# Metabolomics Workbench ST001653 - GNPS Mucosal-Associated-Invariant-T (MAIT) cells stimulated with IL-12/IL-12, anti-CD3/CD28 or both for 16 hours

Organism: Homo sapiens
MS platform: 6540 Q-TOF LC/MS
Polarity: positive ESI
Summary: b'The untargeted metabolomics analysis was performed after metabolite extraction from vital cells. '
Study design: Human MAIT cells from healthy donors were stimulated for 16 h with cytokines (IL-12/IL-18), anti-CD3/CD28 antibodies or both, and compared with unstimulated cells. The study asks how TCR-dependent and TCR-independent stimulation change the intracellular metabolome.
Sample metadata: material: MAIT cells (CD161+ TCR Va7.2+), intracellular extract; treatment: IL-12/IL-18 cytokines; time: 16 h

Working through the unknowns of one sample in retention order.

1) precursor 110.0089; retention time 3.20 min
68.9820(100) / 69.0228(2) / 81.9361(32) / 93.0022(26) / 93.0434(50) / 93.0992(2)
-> Likely inorganic or metal-containing ion. A better scan would help confirm this.

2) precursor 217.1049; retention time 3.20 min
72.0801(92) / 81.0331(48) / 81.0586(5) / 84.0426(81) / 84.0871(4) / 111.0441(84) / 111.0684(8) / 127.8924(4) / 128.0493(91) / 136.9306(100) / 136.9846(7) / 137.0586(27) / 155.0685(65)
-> By mass alone: 72.0801 C4H10N+. Formula: undetermined. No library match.

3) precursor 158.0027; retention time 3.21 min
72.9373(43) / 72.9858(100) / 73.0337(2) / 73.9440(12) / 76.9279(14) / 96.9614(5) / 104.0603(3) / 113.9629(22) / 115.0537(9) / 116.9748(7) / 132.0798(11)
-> Likely inorganic or metal-containing ion.

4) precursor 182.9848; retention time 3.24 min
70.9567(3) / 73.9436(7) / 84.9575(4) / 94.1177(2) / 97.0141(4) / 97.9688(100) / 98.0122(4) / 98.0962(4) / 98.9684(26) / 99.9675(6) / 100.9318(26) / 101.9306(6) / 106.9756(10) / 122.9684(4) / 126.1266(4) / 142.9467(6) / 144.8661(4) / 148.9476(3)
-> Likely inorganic or metal-containing ion.

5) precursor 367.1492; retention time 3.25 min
85.0286(36) <C4H5O2+> / 143.0719(48) <C10H9N+•> / 144.0789(57) / 158.0828(55) <C10H10N2+•> / 160.0740(94) / 173.1063(40) <C11H13N2+ (C6H10O7 lost)> / 188.0721(74) / 194.0955(47) <C14H12N+ (C3H11NO7 lost)> / 201.1040(35) / 202.0847(74) / 212.0691(38) / 214.0818(41) / 230.0795(100) <C10H14O6+•> / 231.0844(35) / 258.1130(49) <C15H16NO3+ (C2H7NO4 lost)> / 297.0929(43) / 332.1113(64) <C17H18NO6+ (H2O + NH3 lost)> / 334.8527(46)
-> Ion formula probably C17H23N2O7+.

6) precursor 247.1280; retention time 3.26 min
70.8993(2) / 72.0803(100) <C4H10N+ (C6H9NO5 lost)> / 73.0828(6) / 84.0446(13) <C4H6NO+ (C6H13NO4 lost)> / 102.0563(5) / 116.9303(6) / 118.0864(19) <C5H12NO2+ (C5H7NO3 lost)> / 130.0481(6) / 147.0214(3) / 148.0578(7) / 156.1037(4) / 172.8589(4) / 177.9549(5) / 184.0966(11) <C9H14NO3+ (CH5NO2 lost)> / 188.9029(3) / 196.8447(6) / 198.9300(3) / 229.1110(4)
-> [M+H]+ of C10H18N2O5; a weak lead is Val-Glu, CC(C)C(N)C(=O)NC(CCC(=O)O)C(=O)O or something close to it. Likely class: Carboxylic acids and derivatives. A better scan would help confirm this.
Chance of each structure for C10H18N2O5 [M+H]+: gamma-glutamylvaline, CC(C)C(NC(=O)CCC(N)C(=O)O)C(=O)O: 21%; Val-Glu, CC(C)C(N)C(=O)NC(CCC(=O)O)C(=O)O: 19%; 4-amino-5-[[(1S)-1-carboxybutyl]amino]-5-oxopentanoic acid, CCCC(NC(=O)C(N)CCC(=O)O)C(=O)O: 3%; not listed: 57%

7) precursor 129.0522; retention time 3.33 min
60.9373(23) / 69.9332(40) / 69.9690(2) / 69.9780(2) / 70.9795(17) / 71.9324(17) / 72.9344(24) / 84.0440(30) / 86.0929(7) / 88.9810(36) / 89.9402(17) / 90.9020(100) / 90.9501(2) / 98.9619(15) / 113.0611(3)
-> Likely inorganic or metal-containing ion. A better scan would help confirm this.

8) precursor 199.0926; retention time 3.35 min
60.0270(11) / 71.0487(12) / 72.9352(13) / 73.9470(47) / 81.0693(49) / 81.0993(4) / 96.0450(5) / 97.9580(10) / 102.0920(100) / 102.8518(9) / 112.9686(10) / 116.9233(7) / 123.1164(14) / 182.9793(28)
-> Formula: undetermined. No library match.

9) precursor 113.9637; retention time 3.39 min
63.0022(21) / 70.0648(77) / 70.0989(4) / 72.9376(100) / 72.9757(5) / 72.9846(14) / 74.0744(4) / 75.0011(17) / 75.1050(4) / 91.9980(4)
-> Likely inorganic or metal-containing ion. A better scan would help confirm this.

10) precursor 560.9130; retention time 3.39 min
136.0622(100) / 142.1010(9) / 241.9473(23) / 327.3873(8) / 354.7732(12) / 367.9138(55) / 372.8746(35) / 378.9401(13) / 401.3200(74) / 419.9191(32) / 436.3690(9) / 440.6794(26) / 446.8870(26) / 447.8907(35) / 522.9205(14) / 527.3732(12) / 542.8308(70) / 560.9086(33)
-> Likely inorganic or metal-containing ion.

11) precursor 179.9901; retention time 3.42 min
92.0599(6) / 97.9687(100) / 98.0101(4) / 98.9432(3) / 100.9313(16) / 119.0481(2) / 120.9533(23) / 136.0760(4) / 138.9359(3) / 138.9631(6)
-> Likely inorganic or metal-containing ion.

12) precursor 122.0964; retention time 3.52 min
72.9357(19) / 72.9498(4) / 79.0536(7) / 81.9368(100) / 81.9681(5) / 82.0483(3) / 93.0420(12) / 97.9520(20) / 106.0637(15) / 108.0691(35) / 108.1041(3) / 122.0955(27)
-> Composition C8H12N+; not identified further. Some main peaks are unassigned, so the spectrum may be mixed.

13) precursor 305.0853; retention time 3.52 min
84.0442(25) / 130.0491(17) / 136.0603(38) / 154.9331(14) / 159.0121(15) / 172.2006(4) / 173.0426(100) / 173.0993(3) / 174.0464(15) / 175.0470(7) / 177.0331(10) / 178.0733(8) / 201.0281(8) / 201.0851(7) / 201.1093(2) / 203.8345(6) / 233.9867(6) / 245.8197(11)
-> Mass differences fit C5H8O4 to 173.0426. By mass alone: 130.0491 C5H8NO3+, 84.0442 C4H6NO+. Formula: undetermined. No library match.

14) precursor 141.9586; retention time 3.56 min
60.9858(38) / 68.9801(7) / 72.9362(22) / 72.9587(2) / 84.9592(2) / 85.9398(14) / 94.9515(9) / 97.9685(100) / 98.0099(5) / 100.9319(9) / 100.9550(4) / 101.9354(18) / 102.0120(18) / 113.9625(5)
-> Likely inorganic or metal-containing ion.

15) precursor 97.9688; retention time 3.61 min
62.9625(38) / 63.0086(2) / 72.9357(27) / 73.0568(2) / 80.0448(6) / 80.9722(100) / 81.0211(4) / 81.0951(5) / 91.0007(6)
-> Likely inorganic or metal-containing ion. A better scan would help confirm this.

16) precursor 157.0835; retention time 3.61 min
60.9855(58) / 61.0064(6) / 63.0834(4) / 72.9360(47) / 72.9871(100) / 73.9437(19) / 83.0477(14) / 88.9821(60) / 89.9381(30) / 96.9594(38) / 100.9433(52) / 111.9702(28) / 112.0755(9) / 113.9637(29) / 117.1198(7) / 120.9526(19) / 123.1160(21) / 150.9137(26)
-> Likely inorganic or metal-containing ion. A better scan would help confirm this.

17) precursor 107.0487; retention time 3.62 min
65.0375(12) / 67.9357(16) / 68.9336(12) / 68.9827(10) / 70.0817(8) / 77.0382(100) <C6H5+ (CH2O lost)> / 77.0749(3) / 79.0549(68) <C6H7+ (CO lost)> / 79.0955(3) / 80.0539(16) / 81.0580(14) / 81.9366(26) / 93.0582(4)
-> Ion formula probably C7H7O+. A better scan would help confirm this.

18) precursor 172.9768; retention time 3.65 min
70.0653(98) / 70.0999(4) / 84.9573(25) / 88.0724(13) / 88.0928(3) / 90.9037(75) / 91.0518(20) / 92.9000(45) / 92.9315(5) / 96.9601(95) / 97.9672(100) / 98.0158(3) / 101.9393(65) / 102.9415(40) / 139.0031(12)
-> Likely inorganic or metal-containing ion.

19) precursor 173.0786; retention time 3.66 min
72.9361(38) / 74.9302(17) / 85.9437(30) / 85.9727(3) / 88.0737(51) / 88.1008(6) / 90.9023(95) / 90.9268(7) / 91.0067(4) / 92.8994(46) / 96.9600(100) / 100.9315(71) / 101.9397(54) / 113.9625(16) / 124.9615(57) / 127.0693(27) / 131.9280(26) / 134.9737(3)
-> Likely inorganic or metal-containing ion. A better scan would help confirm this.

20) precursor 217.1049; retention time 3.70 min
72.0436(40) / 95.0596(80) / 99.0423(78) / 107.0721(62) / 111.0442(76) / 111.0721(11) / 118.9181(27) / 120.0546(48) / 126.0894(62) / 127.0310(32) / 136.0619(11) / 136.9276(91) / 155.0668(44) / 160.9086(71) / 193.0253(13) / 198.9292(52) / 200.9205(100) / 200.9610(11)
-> By mass alone: 120.0546 C6H6N3+, 95.0596 C5H7N2+, 72.0436 C3H6NO+. Formula: undetermined. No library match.

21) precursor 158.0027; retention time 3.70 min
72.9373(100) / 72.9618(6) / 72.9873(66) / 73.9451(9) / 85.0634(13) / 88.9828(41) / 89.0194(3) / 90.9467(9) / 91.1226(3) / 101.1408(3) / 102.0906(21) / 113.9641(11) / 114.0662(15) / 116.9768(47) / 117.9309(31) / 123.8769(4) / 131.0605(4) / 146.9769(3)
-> Likely inorganic or metal-containing ion.

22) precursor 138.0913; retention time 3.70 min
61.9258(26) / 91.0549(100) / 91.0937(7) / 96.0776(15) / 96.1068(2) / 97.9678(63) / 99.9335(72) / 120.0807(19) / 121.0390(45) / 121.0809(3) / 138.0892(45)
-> Likely formula C8H11NO ([M+H]+, ion C8H12NO+). Some main peaks are unassigned, so the spectrum may be mixed.

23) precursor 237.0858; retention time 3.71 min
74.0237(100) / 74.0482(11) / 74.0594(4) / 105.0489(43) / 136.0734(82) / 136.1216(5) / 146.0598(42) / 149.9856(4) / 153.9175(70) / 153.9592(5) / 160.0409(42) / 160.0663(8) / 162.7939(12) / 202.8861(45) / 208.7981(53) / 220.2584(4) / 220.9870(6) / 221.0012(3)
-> Ion formula probably C11H13N2O4+. A better scan would help confirm this. Some main peaks are unassigned, so the spectrum may be mixed.

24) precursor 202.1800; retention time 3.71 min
62.0591(100) <C2H8NO+ (C9H16O lost)> / 62.0924(3) / 67.0509(7) / 80.8789(17) / 85.0277(68) <C4H5O2+ (C7H19N lost)> / 85.0607(21) / 85.0792(4) / 102.0905(62) <C5H12NO+ (C6H12O lost)> / 117.1068(8) / 125.0259(13) / 136.9081(31) / 136.9830(17) / 137.1068(5) / 138.9642(31) / 139.0037(3) / 152.9799(10)
-> Likely 4-Hydroxy-1-(2-hydroxyethyl)-2,2,6,6-tetramethylpiperidine, CC1(C)CC(O)CC(C)(C)N1CCO (C11H23NO2, [M+H]+).
Chance of each structure for C11H23NO2 [M+H]+: 4-Hydroxy-1-(2-hydroxyethyl)-2,2,6,6-tetramethylpiperidine, CC1(C)CC(O)CC(C)(C)N1CCO: 81%; not listed: 19%

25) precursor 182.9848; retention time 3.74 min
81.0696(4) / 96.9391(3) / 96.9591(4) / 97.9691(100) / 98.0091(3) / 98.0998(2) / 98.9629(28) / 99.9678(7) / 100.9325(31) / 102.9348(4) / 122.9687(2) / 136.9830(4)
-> Likely inorganic or metal-containing ion.
